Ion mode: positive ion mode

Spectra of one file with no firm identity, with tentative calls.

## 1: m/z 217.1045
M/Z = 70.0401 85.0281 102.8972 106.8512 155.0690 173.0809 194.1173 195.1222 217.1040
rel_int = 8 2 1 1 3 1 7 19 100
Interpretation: By mass alone: 70.0401 C2H4N3+. No confident formula. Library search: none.

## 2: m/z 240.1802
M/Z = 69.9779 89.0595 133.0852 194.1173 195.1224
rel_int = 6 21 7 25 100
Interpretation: Likely 3,6,9,12-Tetraoxatetradecan-1-ol, CCOCCOCCOCCOCCO (C10H22O5, [M+NH4]+). Class: Organooxygen compounds. Confidence 0.70.
Ranked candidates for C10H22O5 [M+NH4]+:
  70% 3,6,9,12-Tetraoxatetradecan-1-ol, CCOCCOCCOCCOCCO
  30% none of these
Assigned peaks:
  89.0595 = C4H9O2+
  195.1224 = C8H19O5+ loss of C2H7N

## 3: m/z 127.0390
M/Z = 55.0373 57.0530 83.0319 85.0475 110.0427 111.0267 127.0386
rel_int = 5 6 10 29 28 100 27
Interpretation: Ion formula probably C6H7O3+. The call may need more than this one scan. Some main peaks are unassigned, so the spectrum may be mixed.

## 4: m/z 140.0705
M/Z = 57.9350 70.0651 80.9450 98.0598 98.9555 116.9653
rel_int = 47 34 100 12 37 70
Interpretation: Ion formula probably C7H10NO2+. The call may need more than this one scan. Some main peaks are unassigned, so the spectrum may be mixed.

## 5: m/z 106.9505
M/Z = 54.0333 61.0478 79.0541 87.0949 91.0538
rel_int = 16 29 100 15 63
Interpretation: No confident formula. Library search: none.

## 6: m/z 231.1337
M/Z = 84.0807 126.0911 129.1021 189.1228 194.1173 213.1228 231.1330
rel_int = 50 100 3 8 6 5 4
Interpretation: Likely N,N'-Diacetyl-lysine, CC(=O)NCCCCC(NC(C)=O)C(=O)O (C10H18N2O4, [M+H]+). Class: Carboxylic acids and derivatives. Confidence 0.77.
Ranked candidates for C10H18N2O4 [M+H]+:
  77% N,N'-Diacetyl-lysine, CC(=O)NCCCCC(NC(C)=O)C(=O)O
  23% none of these
Assigned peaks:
  84.0807 = C5H10N+
  126.0911 = C7H12NO+
  189.1228 = C8H17N2O3+ loss of C2H2O
  213.1228 = C10H17N2O3+ loss of H2O
  231.1330 = C10H19N2O4+ (precursor)

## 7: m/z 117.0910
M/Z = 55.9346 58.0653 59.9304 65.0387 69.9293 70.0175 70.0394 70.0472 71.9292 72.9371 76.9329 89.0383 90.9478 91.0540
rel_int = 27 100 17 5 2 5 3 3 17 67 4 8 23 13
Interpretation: Ion formula probably C6H13O2+. Some main peaks are unassigned, so the spectrum may be mixed.

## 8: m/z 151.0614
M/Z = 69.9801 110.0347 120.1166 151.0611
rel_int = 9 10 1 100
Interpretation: Composition C6H7N4O+; not identified further.

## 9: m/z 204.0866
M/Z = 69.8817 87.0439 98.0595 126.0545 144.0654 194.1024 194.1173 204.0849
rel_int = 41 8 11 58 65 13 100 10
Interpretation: Composition C8H14NO5+; not identified further. Some main peaks are unassigned, so the spectrum may be mixed.

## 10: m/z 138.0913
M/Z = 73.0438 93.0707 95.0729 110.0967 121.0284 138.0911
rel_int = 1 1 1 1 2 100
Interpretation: C8H12NO+; most likely C8H11NO as [M+H]+. No structure assigned. Confidence 0.70.
Assigned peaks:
  93.0707 = C7H9+ loss of CH3NO
  110.0967 = C7H12N+ loss of CO
  138.0911 = C8H12NO+ (precursor)

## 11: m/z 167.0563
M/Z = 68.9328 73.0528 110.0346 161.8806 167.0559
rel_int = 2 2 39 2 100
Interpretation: [M+H]+ of C6H6N4O2; best candidate, uncertain: 1-Methylxanthine, Cn1c(=O)[nH]c2nc[nH]c2c1=O. Confidence 0.63.
Ranked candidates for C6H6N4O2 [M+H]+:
  63% 1-Methylxanthine, Cn1c(=O)[nH]c2nc[nH]c2c1=O
  10% 4,5-dihydro-1H-imidazo[4,5-e][1,4]diazepine-6,8-dione, O=C1CNc2nc[nH]c2C(=O)N1
  8% 2,4-dihydro-1H-pyrimido[2,1-c][1,2,4]triazine-3,6-dione, O=C1Cn2c(nccc2=O)NN1
  19% none of these
Assigned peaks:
  110.0346 = C4H4N3O+ loss of C2H3NO
  167.0559 = C6H7N4O2+ (precursor)

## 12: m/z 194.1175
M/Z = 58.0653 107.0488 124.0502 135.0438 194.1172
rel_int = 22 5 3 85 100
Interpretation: [M]+ of C11H16NO2; best candidate, uncertain: (4-carboxyphenyl)methyl-trimethylazanium, C[N+](C)(C)Cc1ccc(C(=O)O)cc1. Confidence 0.58.
Ranked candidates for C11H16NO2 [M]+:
  58% (4-carboxyphenyl)methyl-trimethylazanium, C[N+](C)(C)Cc1ccc(C(=O)O)cc1
  6% (3-carboxyphenyl)methyl-trimethylazanium, C[N+](C)(C)Cc1cccc(C(=O)O)c1
  36% none of these
Assigned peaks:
  58.0653 = C3H8N+
  107.0488 = C7H7O+ loss of C4H9NO
  135.0438 = C8H7O2+ loss of C3H9N
  194.1172 = C11H16NO2+ (precursor)

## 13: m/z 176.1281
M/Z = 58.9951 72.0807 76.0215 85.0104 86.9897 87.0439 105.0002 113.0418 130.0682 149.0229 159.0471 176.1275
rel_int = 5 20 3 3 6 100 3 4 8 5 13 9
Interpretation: C8H18NO3+; most likely C8H17NO3 as [M+H]+. No structure assigned. Confidence 0.89.
Assigned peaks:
  72.0807 = C4H10N+
  87.0439 = C4H7O2+ loss of C4H11NO
  176.1275 = C8H18NO3+ (precursor)

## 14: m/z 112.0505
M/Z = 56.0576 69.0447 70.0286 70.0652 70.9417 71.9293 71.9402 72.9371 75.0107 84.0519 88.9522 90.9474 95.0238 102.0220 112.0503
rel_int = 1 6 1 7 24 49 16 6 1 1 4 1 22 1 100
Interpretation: C4H6N3O+; most likely C4H5N3O as [M+H]+. No structure assigned.

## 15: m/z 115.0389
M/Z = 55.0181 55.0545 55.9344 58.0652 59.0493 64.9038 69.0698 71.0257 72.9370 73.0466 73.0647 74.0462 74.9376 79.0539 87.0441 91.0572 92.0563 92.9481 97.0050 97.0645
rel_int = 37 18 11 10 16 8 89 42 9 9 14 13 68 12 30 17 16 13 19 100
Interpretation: Ion formula probably C5H7O3+. Some main peaks are unassigned, so the spectrum may be mixed.
